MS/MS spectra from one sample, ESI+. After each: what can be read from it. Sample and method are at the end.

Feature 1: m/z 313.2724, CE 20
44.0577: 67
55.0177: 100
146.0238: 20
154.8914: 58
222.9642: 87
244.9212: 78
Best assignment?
Tentative composition C19H37O3+. Some main peaks are unassigned, so the spectrum may be mixed. RT 37 s.

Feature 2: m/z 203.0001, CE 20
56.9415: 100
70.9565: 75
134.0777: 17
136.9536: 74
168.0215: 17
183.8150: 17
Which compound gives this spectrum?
Likely inorganic or metal-containing ion. Confidence 0.65. RT 37 s.

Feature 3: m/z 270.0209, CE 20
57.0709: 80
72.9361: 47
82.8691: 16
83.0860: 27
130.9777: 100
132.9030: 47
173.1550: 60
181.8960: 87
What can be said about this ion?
Likely inorganic or metal-containing ion. Confidence 0.65. RT 38 s.

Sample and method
Organism or sample type: Homo sapiens
Acquired on: Bruker TIMS tof MS
Material: urine
Extract: FASP residue (concentrate)
Sample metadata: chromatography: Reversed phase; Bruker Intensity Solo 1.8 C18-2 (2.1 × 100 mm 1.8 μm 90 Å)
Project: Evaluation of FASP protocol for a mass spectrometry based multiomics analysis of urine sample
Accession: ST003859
